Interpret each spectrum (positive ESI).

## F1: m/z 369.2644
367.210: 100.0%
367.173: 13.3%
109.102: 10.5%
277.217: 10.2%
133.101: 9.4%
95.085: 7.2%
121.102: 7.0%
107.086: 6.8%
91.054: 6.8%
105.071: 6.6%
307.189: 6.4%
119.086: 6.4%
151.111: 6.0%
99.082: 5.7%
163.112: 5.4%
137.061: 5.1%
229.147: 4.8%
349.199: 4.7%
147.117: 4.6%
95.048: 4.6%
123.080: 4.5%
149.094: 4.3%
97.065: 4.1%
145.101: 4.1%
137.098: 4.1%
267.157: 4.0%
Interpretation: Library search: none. Formula: undetermined. Low-mass fragments fit 121.102 C9H13+, 109.102 C8H13+, 107.086 C8H11+. RT = 304 s

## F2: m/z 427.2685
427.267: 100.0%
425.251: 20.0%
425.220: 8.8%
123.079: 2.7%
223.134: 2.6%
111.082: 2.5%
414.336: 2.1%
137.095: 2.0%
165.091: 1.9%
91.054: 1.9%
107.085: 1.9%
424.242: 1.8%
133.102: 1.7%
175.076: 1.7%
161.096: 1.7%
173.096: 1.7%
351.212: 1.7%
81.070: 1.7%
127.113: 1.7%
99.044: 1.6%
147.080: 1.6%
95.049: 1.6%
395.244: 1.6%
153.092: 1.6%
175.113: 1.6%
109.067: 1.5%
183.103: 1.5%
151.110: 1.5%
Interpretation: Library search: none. Formula: undetermined. Low-mass fragments fit 133.102 C10H13+, 111.082 C7H11O+. RT = 304 s

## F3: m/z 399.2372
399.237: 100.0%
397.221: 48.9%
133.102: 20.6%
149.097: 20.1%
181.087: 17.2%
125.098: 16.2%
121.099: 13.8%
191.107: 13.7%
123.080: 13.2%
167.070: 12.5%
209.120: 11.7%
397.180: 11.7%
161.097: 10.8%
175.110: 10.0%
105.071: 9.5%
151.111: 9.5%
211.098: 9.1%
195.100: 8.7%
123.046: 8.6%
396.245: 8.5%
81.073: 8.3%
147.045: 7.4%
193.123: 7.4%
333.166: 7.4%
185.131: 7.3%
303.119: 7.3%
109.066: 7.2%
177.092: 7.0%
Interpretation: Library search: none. Formula: undetermined. Low-mass fragments fit 133.102 C10H13+, 109.066 C7H9O+, 105.071 C8H9+. RT = 305 s

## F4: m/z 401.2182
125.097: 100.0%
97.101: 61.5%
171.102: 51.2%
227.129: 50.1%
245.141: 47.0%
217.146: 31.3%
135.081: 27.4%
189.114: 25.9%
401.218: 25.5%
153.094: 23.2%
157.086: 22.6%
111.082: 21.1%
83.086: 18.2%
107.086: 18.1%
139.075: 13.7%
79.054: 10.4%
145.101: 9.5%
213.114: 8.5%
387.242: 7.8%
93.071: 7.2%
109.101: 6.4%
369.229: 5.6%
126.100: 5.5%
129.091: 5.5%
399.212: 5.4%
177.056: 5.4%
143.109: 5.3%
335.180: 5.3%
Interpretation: Ion formula probably C20H33O8+. RT = 313 s

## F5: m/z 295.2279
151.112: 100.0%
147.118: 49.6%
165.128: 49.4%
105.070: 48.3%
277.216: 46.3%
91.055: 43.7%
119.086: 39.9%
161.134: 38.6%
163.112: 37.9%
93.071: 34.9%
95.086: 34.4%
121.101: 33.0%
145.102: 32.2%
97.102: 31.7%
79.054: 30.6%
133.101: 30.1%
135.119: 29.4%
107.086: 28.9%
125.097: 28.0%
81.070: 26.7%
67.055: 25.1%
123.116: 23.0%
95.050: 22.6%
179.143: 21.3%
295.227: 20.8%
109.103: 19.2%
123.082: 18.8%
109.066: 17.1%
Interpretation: A weak lead: FA 18:3;O, C18H30O3, [M+H]+. RT = 314 s

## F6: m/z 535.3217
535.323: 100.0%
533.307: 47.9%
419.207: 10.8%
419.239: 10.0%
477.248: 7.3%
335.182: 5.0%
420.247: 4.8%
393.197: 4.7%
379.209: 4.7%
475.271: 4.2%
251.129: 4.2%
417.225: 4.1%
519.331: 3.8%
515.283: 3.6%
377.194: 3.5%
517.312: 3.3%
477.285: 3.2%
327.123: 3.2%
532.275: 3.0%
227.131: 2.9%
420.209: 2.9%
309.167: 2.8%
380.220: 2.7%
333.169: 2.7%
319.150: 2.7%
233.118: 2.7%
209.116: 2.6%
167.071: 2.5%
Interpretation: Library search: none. Ranked ion formulas (unconfirmed): C25H47N2O10+, score 0.19. RT = 320 s

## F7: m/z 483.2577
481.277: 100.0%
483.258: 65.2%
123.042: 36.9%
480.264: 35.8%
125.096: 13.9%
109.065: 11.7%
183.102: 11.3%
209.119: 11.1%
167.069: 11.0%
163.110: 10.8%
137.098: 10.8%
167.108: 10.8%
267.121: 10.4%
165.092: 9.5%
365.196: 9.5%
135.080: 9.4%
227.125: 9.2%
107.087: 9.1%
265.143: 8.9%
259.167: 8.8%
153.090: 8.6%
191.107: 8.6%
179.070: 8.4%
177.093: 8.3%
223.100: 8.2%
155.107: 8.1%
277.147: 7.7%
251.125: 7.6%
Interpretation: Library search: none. Formula: undetermined. Low-mass fragments fit 137.098 C9H13O+, 107.087 C8H11+. RT = 321 s

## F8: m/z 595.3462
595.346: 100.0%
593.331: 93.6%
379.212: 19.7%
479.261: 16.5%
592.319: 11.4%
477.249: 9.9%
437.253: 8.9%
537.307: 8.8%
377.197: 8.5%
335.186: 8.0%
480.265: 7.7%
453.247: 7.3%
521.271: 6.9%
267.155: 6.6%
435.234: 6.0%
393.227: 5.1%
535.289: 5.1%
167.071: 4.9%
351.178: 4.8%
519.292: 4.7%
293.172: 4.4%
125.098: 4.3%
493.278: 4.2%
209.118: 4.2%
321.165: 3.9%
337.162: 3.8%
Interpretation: Main product ions: 521.271 C26H42NaO9+, 479.261 C24H40NaO8+, 477.249 C24H38NaO8+, 377.197 C19H30NaO6+. Ion formula probably C30H52NaO10+. RT = 322 s

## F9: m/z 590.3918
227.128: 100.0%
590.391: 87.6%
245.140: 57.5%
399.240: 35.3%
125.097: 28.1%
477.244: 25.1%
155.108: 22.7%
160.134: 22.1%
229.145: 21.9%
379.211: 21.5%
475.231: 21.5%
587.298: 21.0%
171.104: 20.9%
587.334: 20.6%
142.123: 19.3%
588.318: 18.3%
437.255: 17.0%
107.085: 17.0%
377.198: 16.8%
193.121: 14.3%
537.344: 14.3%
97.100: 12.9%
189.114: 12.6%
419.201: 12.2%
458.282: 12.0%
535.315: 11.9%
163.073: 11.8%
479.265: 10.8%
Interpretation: Ion formula probably C30H56NO10+. RT = 326 s

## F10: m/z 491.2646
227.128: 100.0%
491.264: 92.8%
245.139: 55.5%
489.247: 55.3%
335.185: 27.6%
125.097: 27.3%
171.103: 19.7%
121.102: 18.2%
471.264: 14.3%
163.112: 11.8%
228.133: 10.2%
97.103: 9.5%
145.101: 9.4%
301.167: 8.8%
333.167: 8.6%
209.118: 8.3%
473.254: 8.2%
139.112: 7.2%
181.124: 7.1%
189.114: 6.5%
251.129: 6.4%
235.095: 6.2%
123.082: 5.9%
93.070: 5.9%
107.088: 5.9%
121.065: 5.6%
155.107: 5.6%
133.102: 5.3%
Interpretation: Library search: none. Ranked ion formulas (unconfirmed): C27H39O8+, score 0.80. Low-mass fragments fit 123.082 C8H11O+, 121.102 C9H13+, 93.070 C7H9+. RT = 327 s

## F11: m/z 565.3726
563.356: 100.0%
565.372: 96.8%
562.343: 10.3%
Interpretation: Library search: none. Formula: undetermined. RT = 330 s

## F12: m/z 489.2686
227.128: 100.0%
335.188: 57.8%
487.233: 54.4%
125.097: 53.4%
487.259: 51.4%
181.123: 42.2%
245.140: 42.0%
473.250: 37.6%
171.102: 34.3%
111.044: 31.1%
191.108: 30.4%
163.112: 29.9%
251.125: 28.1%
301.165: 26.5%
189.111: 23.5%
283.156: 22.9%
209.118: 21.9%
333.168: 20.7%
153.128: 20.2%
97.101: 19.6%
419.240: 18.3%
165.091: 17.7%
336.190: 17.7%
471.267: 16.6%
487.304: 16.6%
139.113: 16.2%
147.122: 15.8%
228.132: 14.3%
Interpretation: Fragment formulas: 245.140 C12H21O5+, 227.128 C12H19O4+, 181.123 C11H17O2+. Ion formula probably C24H41O10+. RT = 330 s

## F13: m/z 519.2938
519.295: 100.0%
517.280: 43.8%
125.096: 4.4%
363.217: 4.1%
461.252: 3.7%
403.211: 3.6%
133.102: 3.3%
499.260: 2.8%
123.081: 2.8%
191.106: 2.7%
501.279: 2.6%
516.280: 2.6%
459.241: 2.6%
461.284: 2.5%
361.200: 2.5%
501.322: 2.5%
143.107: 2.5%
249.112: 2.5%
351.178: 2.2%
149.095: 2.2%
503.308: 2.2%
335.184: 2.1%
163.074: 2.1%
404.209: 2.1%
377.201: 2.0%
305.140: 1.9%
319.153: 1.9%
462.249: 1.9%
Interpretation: Peaks explained: 403.211 C21H32NaO6+, 143.107 C8H15O2+, 133.102 C10H13+, 123.081 C8H11O+. Ion formula probably C27H44NaO8+. RT = 331 s

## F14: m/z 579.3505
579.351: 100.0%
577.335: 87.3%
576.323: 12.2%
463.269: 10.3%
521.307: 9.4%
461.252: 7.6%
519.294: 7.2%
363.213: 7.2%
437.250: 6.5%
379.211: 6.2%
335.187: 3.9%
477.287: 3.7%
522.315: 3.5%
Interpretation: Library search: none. Formula: undetermined. RT = 333 s

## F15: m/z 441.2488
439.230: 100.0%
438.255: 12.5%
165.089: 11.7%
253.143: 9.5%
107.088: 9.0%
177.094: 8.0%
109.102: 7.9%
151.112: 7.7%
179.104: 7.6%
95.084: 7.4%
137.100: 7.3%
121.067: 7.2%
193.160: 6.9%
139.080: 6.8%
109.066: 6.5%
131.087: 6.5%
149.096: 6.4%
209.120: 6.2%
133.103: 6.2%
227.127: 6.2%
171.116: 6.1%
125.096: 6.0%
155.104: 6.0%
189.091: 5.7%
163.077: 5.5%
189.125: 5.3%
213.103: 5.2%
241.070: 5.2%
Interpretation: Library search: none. Formula: undetermined. Low-mass fragments fit 131.087 C10H11+, 109.102 C8H13+. RT = 348 s

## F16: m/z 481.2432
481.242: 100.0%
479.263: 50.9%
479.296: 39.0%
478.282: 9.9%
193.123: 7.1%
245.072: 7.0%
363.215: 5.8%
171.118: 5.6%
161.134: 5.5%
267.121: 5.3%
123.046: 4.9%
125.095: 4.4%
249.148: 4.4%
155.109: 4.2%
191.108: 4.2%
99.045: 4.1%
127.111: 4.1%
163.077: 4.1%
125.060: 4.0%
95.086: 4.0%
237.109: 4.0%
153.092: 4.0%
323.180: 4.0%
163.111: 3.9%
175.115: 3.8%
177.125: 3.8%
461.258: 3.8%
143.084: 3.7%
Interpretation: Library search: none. Formula: undetermined. Low-mass fragments fit 171.118 C13H15+, 161.134 C12H17+, 123.046 C7H7O2+. RT = 352 s

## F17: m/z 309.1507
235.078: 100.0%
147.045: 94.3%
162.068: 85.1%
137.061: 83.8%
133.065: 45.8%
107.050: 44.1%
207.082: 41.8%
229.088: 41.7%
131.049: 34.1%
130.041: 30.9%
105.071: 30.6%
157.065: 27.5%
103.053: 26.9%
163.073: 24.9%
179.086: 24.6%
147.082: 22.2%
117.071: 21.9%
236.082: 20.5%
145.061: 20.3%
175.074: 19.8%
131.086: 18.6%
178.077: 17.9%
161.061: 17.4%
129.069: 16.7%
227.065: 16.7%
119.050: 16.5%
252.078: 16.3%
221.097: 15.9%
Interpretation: Assigned ions: 235.078 C16H11O2+, 147.045 C9H7O2+. Ion formula probably C20H21O3+. RT = 355 s

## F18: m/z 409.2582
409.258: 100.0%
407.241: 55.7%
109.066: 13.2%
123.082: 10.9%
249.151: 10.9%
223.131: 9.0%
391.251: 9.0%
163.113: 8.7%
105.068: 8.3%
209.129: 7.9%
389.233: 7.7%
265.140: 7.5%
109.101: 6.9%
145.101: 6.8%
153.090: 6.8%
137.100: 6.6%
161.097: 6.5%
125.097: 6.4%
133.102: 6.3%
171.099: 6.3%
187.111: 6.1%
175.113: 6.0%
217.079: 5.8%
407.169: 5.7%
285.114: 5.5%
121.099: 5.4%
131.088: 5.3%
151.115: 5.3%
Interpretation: Fragment formulas: 123.082 C8H11O+, 109.066 C7H9O+. Ion formula probably C23H37O6+. RT = 357 s

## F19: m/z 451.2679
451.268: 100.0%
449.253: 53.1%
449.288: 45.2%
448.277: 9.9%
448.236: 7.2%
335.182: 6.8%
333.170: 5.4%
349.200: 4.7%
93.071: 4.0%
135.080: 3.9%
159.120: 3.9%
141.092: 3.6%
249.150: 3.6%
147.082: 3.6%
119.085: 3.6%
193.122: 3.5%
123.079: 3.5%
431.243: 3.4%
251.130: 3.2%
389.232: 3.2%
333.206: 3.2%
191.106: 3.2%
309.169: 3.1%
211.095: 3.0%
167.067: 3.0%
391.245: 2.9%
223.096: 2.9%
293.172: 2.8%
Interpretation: Ion formula probably C23H40NaO7+. This spectrum alone may not be enough to confirm it. RT = 360 s

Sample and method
Organism: Homo sapiens
Mass spectrometer: maXis
Preparation in this study: C18 reversed-phase UPLC coupled to a Bruker Daltonics maXis Impact QTOF mass spectrometer for untargeted metabolomics.
Run details: method: C18 RP-UPLC, Bruker maXis Impact
Study: ONR Fecal match - ONR Plasma match
Repository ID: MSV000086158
